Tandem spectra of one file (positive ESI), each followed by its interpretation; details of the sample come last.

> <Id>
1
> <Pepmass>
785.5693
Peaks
115.1112 (11) C7H15O+,
133.0832 (18),
173.1552 (14),
177.1102 (12) C8H17O4+,
221.1390 (10) C10H21O5+,
283.2610 (100) C18H35O2+,
284.2653 (20),
311.2927 (21) C20H39O2+,
312.2925 (12),
371.2269 (9) C16H35O9+,
397.2390 (9),
415.3347 (12),
775.0326 (9),
775.5112 (10),
775.9990 (8),
777.4846 (9),
783.0192 (10),
785.5657 (46) C40H81O14+ (precursor)
-> [M+H]+ of C40H80O14; a weak lead is CCCCCCCCCCCCCCCC(=O)OCCOCCOCCOCCOCCOCCOCCOCCOCCOCCOCCOCCO or something close to it. This scan alone may not settle the call. Retention 451 s.
Candidates for C40H80O14 [M+H]+, with the chance of each: CCCCCCCCCCCCCCCC(=O)OCCOCCOCCOCCOCCOCCOCCOCCOCCOCCOCCOCCO 57%; not listed 43%

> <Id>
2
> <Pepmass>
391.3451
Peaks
89.0588 (8),
118.0910 (8),
133.0843 (67),
141.0192 (10),
141.1627 (9) C10H21+,
151.0938 (23) C6H15O4+,
177.1142 (30),
195.1218 (100) C8H19O5+,
196.1243 (31),
199.2132 (8),
215.1790 (9) C16H23+,
241.2471 (13),
285.2748 (12) C18H37O2+,
295.2604 (15) C19H35O2+ loss of C3H12O3,
329.3092 (12),
388.3924 (10),
389.3925 (15),
391.3401 (67) C22H47O5+ (precursor)
-> [M+H]+ of C22H46O5; a weak lead is 2-[2-[2-(2-tetradecoxyethoxy)ethoxy]ethoxy]ethanol, CCCCCCCCCCCCCCOCCOCCOCCOCCO or something close to it. Retention 442 s.
Candidates for C22H46O5 [M+H]+, with the chance of each: 2-[2-[2-(2-tetradecoxyethoxy)ethoxy]ethoxy]ethanol, CCCCCCCCCCCCCCOCCOCCOCCOCCO 54%; not listed 46%

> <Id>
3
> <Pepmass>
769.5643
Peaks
133.0855 (32) C6H13O3+,
173.1486 (9),
177.1147 (18),
199.1234 (10),
227.1974 (12) C14H27O2+,
251.1543 (9),
311.2921 (100) C20H39O2+,
312.2958 (24),
313.2935 (9),
327.2004 (9) C14H31O8+,
337.1086 (12),
353.2919 (9),
503.3184 (9),
765.5220 (13),
765.5911 (11),
766.5864 (19),
767.0980 (9),
769.5647 (83) C40H81O13+ (precursor)
-> Best ion formula, uncertain: C40H81O13+. This ion alone may not settle the call. Retention 486 s.

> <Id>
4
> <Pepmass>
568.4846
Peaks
133.0854 (13),
177.1114 (14),
221.1381 (8),
311.2925 (4),
313.3080 (8),
327.2003 (15) C14H31O8+,
357.3348 (7),
551.4510 (100) C30H63O8+ loss of NH3,
552.4520 (32),
553.4576 (8),
568.4771 (96) C30H66NO8+ (precursor)
-> [M+NH4]+ of C30H62O8; a weak lead is CCCCCCCCCCCCCCCCOCCOCCOCCOCCOCCOCCOCCO or something close to it. Class: Organooxygen compounds. Retention 477 s.
Candidates for C30H62O8 [M+NH4]+, with the chance of each: CCCCCCCCCCCCCCCCOCCOCCOCCOCCOCCOCCOCCO 56%; CCCCCCCCC(CCCCCC)COCCOCCOCCOCCOCCOCCOCCO 4%; not listed 40%

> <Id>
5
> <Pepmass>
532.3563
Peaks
133.0862 (6) C6H13O3+,
141.1089 (3),
233.1484 (4),
239.1479 (13) C10H23O6+,
285.2784 (5) C18H37O2+,
286.2696 (5) C17H36NO2+,
309.2776 (9),
398.2725 (4),
399.2718 (4),
435.3664 (100) C24H51O6+ loss of H3NO3S,
436.3706 (25),
437.3743 (7),
452.3934 (44),
453.3896 (17),
454.4053 (6),
457.3424 (5),
529.3538 (4),
530.3512 (8)
-> Best ion formula, uncertain: C24H54NO9S+. This scan alone may not settle the call. Retention 447 s.
Candidates for C24H50O9S [M+NH4]+, with the chance of each: CCCCCCCCCCCCCCOCCOCCOCCOCCOCCOS(=O)(=O)O 33%; not listed 67%

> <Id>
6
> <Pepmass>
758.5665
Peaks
113.0619 (3),
133.0830 (6),
177.1126 (5) C8H17O4+,
219.1252 (5),
283.2617 (100) C18H35O2+,
284.2657 (28),
309.1965 (4),
633.4554 (3),
677.4751 (5) C36H69O11+ loss of C2H11NO2,
693.3551 (3),
741.5327 (12) C38H77O13+ loss of NH3,
742.5447 (8),
749.4827 (5),
754.5512 (4),
755.0625 (8),
756.5321 (3),
757.0266 (4),
758.5636 (81) C38H80NO13+ (precursor)
-> [M+NH4]+ of C38H76O13; a weak lead is CCCCCCCCCCCCCCCC(=O)OCCOCCOCCOCCOCCOCCOCCOCCOCCOCCOCCO or something close to it. This scan alone may not settle the call. Retention 453 s.
Candidates for C38H76O13 [M+NH4]+, with the chance of each: CCCCCCCCCCCCCCCC(=O)OCCOCCOCCOCCOCCOCCOCCOCCOCCOCCOCCO 56%; not listed 44%

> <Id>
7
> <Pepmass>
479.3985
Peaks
125.1346 (20),
131.0703 (14) C6H11O3+,
133.0850 (100),
139.1449 (13),
141.1600 (11),
177.1105 (45),
195.1244 (13),
197.2216 (12),
221.1372 (16),
239.1437 (11),
269.2483 (14),
270.2550 (13),
283.1736 (68) C12H27O7+,
283.2603 (14),
284.1765 (16),
285.2759 (35) C18H37O2+,
329.3076 (13),
479.3930 (73) C26H55O7+ (precursor)
-> Best ion formula, uncertain: C26H55O7+. Retention 440 s.
Candidates for C26H54O7 [M+H]+, with the chance of each: 3,6,9,12,15,18-Hexaoxadotriacontan-1-ol, CCCCCCCCCCCCCCOCCOCCOCCOCCOCCOCCO 29%; CCCCCCCCCCCCCCC(O)COCCOCCOCCOCCOCCO 6%; CCCCCCCCOCCOCCOCCOCCOCCOCCOCCCCCC 3%; not listed 62%

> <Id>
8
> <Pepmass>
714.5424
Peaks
134.0896 (6),
177.1147 (6),
283.2619 (100) C18H35O2+,
284.2649 (22),
309.1823 (5) C21H25O2+,
377.1988 (4),
516.8240 (4),
589.4238 (19),
590.4295 (10),
633.4554 (47) C34H65O10+ loss of C2H11NO2,
634.4567 (24),
697.5120 (16) C36H73O12+ loss of NH3,
698.5162 (9),
699.5190 (6),
702.9920 (6),
711.5014 (9),
711.9929 (6),
714.5338 (87) C36H76NO12+ (precursor)
-> Best ion formula, uncertain: C36H76NO12+. This scan alone may not settle the call. Retention 454 s.
Candidates for C36H72O12 [M+NH4]+, with the chance of each: CCCCCCCCCCCCCCCC(=O)OCCOCCOCCOCCOCCOCCOCCOCCOCCOCCO 45%; not listed 55%

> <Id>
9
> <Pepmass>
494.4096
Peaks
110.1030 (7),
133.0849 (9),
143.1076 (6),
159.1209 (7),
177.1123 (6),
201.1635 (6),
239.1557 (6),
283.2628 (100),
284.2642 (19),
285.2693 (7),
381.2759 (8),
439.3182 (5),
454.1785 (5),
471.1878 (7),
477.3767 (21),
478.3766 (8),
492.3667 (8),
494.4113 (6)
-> Best ion formula, uncertain: C26H56NO7+. This scan alone may not settle the call. Much of the strong signal is not assigned to this ion. Retention 459 s.

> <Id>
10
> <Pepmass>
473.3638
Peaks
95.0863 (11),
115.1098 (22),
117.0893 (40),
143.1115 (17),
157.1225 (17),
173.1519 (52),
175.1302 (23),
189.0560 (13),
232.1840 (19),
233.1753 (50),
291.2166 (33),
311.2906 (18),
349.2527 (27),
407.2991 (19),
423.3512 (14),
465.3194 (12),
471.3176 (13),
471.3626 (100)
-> Best ion formula, uncertain: C30H49O4+. This scan alone may not settle the call. Retention 483 s.

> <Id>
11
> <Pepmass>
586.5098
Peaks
95.0844 (23) C7H11+,
123.1177 (11) C9H15+,
225.2195 (19) C15H29O+,
263.2370 (11) C18H31O+,
270.2349 (11),
280.2633 (27) C18H34NO+,
311.2948 (48) C20H39O2+,
312.2508 (81) C18H34NO3+,
313.2491 (11) C22H33O+,
330.2645 (17) C18H36NO4+,
381.2960 (12),
532.4703 (35) C34H62NO3+ loss of 3 H2O,
533.4709 (12),
550.4819 (34) C34H64NO4+ loss of 2 H2O,
568.4935 (100) C34H66NO5+ loss of H2O,
569.4963 (39),
570.5067 (16),
583.4681 (11)
-> Best ion formula, uncertain: C34H68NO6+. Retention 472 s.

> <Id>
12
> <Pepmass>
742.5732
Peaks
115.1116 (18) C7H15O+,
117.0886 (22) C6H13O2+,
173.1518 (75) C10H21O2+,
175.1325 (15) C9H19O3+,
231.1940 (58) C13H27O3+,
233.1736 (16) C12H25O4+,
269.7168 (29),
270.2160 (12),
289.2383 (22),
298.7352 (26),
299.2433 (12),
311.2937 (100) C20H39O2+,
312.2975 (24),
327.7581 (13),
415.3234 (16),
502.3882 (15),
739.5399 (20),
742.5654 (67) C38H80NO12+ (precursor)
-> Best ion formula, uncertain: C38H80NO12+. This scan alone may not settle the call. Retention 489 s.

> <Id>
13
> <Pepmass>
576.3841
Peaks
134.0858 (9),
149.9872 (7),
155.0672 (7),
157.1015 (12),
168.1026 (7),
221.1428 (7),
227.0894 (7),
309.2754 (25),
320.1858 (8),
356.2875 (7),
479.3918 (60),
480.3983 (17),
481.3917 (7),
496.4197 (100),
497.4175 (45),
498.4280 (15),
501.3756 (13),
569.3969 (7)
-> Best ion formula, uncertain: C26H58NO10S+. Retention 449 s.

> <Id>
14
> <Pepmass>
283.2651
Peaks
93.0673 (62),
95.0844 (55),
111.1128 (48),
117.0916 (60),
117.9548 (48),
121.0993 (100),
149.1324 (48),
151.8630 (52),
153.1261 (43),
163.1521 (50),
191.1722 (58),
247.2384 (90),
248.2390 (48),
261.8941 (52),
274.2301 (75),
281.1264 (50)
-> Best ion formula, uncertain: C18H35O2+. This scan alone may not settle the call. Much of the strong signal is not assigned to this ion. Retention 463 s.

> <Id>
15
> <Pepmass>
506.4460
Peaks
105.0675 (8) C8H9+,
105.0858 (8),
111.1178 (14) C8H15+,
131.0862 (10) C10H11+,
133.0847 (33),
137.0979 (10),
165.1642 (9) C12H21+,
167.1066 (9) C10H15O2+,
177.1068 (13),
191.1777 (14) C14H23+,
239.1487 (26) C10H23O6+,
243.1559 (23) C13H23O4+,
358.7649 (9),
428.3418 (11),
445.3826 (11) C26H53O5+ loss of C2H7NO,
489.4144 (100) C28H57O6+ loss of NH3,
490.4164 (62),
493.4131 (15)
-> Likely formula C28H56O6 ([M+NH4]+, ion C28H60NO6+). This scan alone may not settle the call. Retention 488 s.
Candidates for C28H56O6 [M+NH4]+, with the chance of each: CCCCCCCCC=CCCCCCCCCOCCOCCOCCOCCOCCO 42%; not listed 58%

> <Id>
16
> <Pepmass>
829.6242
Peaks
115.1113 (51) C7H15O+,
117.0905 (9) C6H13O2+,
159.1371 (9) C9H19O2+,
173.1521 (100) C10H21O2+,
174.1560 (12),
175.1318 (21) C9H19O3+,
231.1939 (60) C13H27O3+,
232.1993 (12),
233.1739 (13) C12H25O4+,
289.2385 (19) C16H33O4+,
290.2396 (12),
291.2157 (8) C15H31O5+,
347.2791 (13) C19H39O5+,
349.2500 (7) C25H33O+,
367.2784 (9) C22H39O4+,
405.3173 (9),
425.3006 (8) C28H41O3+,
829.6167 (10) C43H89O14+ (precursor)
-> Likely formula C43H88O14 ([M+H]+, ion C43H89O14+). Retention 462 s.
Candidates for C43H88O14 [M+H]+, with the chance of each: CCCCOC(C)COC(C)COC(C)COC(C)COC(C)COC(C)COC(C)COC(C)COC(C)COC(C)COC(C)COC(C)COC(C)CO 18%; CCCCOCC(C)OCC(C)OCC(C)OCC(C)OCC(C)OCC(C)OCC(C)OCC(C)OCC(C)OCC(C)OCC(C)OCC(C)OCC(C)O (in silico) 8%; CCCCOCCCOCCCOCCCOCCCOCCCOCCCOCCCOCCCOCCCOCCCOCCCOCCCOCCCO 5%; not listed 69%

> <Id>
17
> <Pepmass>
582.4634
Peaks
109.0997 (3),
177.1122 (4) C8H17O4+,
283.2614 (100) C18H35O2+,
284.2672 (32),
285.2687 (4),
416.3422 (4),
565.4290 (28) C30H61O9+ loss of NH3,
566.4324 (7),
567.4445 (6),
582.4570 (24) C30H64NO9+ (precursor)
-> [M+NH4]+ of C30H60O9; probably CCCCCCCCCCCCCCCC(=O)OCCOCCOCCOCCOCCOCCOCCO or a near isomer. Retention 456 s.
Candidates for C30H60O9 [M+NH4]+, with the chance of each: CCCCCCCCCCCCCCCC(=O)OCCOCCOCCOCCOCCOCCOCCO 71%; not listed 29%

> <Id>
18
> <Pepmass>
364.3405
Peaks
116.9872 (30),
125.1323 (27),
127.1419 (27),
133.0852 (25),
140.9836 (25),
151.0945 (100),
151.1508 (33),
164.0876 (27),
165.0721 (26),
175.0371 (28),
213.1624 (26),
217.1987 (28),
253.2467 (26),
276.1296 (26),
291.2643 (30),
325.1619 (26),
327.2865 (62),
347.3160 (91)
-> Composition C20H46NO4+; not identified further. This scan alone may not settle the call. Much of the strong signal is not assigned to this ion. Retention 445 s.

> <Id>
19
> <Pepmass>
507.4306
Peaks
117.0909 (12) C6H13O2+,
133.0856 (73),
141.1616 (8) C10H21+,
169.1949 (9) C12H25+,
177.1106 (50),
221.1350 (8) C10H21O5+,
239.1472 (18) C10H23O6+,
269.2801 (13) C18H37O+,
283.1731 (53) C12H27O7+,
284.1815 (10),
311.2928 (11),
313.3100 (31) C20H41O2+,
357.3359 (13) C22H45O3+,
427.3380 (100) C25H47O5+ loss of C3H12O2,
428.3405 (21),
463.3971 (39) C26H55O6+ loss of C2H4O,
464.3982 (26),
507.4242 (85) C28H59O7+ (precursor)
-> Best ion formula, uncertain: C28H59O7+. Retention 480 s.
Candidates for C28H58O7 [M+H]+, with the chance of each: CCCCCCCCCCCCCCCCOCCOCCOCCOCCOCCOCCO 37%; not listed 63%

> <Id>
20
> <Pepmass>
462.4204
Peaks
97.0995 (5) C7H13+,
111.1155 (6) C8H15+,
130.0956 (4),
133.0852 (23),
151.0923 (4),
177.0896 (4),
177.1113 (6),
195.1221 (57) C8H19O5+,
209.0032 (5),
273.6971 (4),
293.2818 (4),
295.3045 (5),
383.3436 (4),
441.3637 (4),
445.3880 (100) C26H53O5+ loss of NH3,
446.3920 (27),
447.3927 (5),
460.3894 (7)
-> [M+NH4]+ of C26H52O5; a weak lead is 2-[2-[2-(2-octadec-9-enoxyethoxy)ethoxy]ethoxy]ethanol, CCCCCCCCC=CCCCCCCCCOCCOCCOCCOCCO or something close to it. Retention 488 s.
Candidates for C26H52O5 [M+NH4]+, with the chance of each: 2-[2-[2-(2-octadec-9-enoxyethoxy)ethoxy]ethoxy]ethanol, CCCCCCCCC=CCCCCCCCCOCCOCCOCCOCCO 63%; not listed 37%

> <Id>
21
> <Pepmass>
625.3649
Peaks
121.0409 (4),
155.0970 (4),
173.0962 (6) C12H13O+,
283.2620 (5) C18H35O2+,
284.2632 (5),
331.1718 (4),
394.1754 (4),
501.3738 (48) C26H54NaO7+,
502.3806 (10),
503.3853 (4),
523.6173 (4),
525.4182 (5),
540.4479 (6),
541.4460 (5),
545.4009 (100) C28H58NaO8+ loss of SO3,
546.4032 (37),
547.4031 (21),
605.4104 (5)
-> [M+Na]+ of C28H58O11S; a weak lead is CCCCCCCCCCCCCCOCCOCCOCCOCCOCCOCCOCCOS(=O)(=O)O or something close to it. This scan alone may not settle the call. Retention 451 s.
Candidates for C28H58O11S [M+Na]+, with the chance of each: CCCCCCCCCCCCCCOCCOCCOCCOCCOCCOCCOCCOS(=O)(=O)O 56%; not listed 44%

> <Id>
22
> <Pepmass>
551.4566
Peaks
133.0850 (94),
161.1150 (13) C8H17O3+,
177.1114 (97),
178.1147 (20),
222.1399 (18),
239.1444 (14),
265.1639 (18) C12H25O6+,
283.1732 (35) C12H27O7+,
311.2929 (16),
313.3085 (40) C20H41O2+,
327.2004 (97) C14H31O8+,
328.2013 (21),
357.3350 (35) C22H45O3+,
358.3382 (21),
427.3397 (16),
471.3628 (16) C27H51O6+ loss of C3H12O2,
507.4240 (100) C28H59O7+ loss of C2H4O,
508.4239 (38)
-> Best ion formula, uncertain: C30H63O8+. This scan alone may not settle the call. Retention 479 s.
Candidates for C30H62O8 [M+H]+, with the chance of each: CCCCCCCCCCCCCCCCOCCOCCOCCOCCOCCOCCOCCO 23%; CCCCCCCCC(CCCCCC)COCCOCCOCCOCCOCCOCCOCCO 5%; CC(C)(C)OCCCCCCCCCCCCCCOCCOCCOCCOCCOCCOCCO 3%; not listed 69%

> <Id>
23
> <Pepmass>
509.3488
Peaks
109.1005 (16) C8H13+,
121.1005 (8) C9H13+,
135.1161 (10) C10H15+,
239.2355 (8) C16H31O+,
257.2440 (8) C16H33O2+,
283.1746 (19) C12H27O7+,
339.2854 (10),
347.2152 (19) C19H32NaO4+,
354.2524 (12),
383.3139 (17),
397.2571 (9),
397.3076 (10),
427.3401 (13),
441.2226 (9),
463.2691 (11),
493.4078 (20),
494.4090 (14),
509.3433 (100) C27H50NaO7+ (precursor)
-> Best ion formula, uncertain: C27H50NaO7+. This ion alone may not settle the call. Retention 459 s.

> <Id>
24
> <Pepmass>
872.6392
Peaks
91.0549 (5) C7H7+,
137.0644 (6),
159.1065 (5),
167.1452 (5),
199.1346 (5),
283.2518 (5),
309.2771 (45) C20H37O2+,
310.2858 (16),
311.2743 (9) C23H35+,
351.1277 (5),
365.1272 (5),
667.4475 (6) C34H68O10P+,
856.6011 (10) C47H87NO10P+ loss of CH4,
868.4734 (7),
869.4800 (14),
869.6063 (7),
870.5720 (6),
872.6262 (100) C48H91NO10P+ (precursor)
-> Best ion formula, uncertain: C48H91NO10P+. This ion alone may not settle the call. Retention 456 s.

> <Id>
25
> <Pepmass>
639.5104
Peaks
117.0911 (16) C6H13O2+,
133.0848 (72),
155.1787 (14) C11H23+,
175.0959 (16) C8H15O4+,
177.1110 (80),
178.1162 (13),
221.1370 (32),
225.2590 (21) C16H33+,
265.1646 (24) C12H25O6+,
269.2828 (22) C18H37O+,
309.1908 (32) C14H29O7+,
313.3082 (61) C20H41O2+,
327.2025 (14) C14H31O8+,
357.3332 (43) C22H45O3+,
415.2535 (33) C18H39O10+,
416.2622 (16),
595.4775 (19) C32H67O9+ loss of C2H4O,
639.5034 (100) C34H71O10+ (precursor)
-> Likely formula C34H70O10 ([M+H]+, ion C34H71O10+). Retention 476 s.
Candidates for C34H70O10 [M+H]+, with the chance of each: CCCCCCCCCCCCCCCCOCCOCCOCCOCCOCCOCCOCCOCCOCCO 45%; not listed 55%

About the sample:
Source: Homo sapiens
Mass spectrometer: maXis
Sample: material: skin swab
Study: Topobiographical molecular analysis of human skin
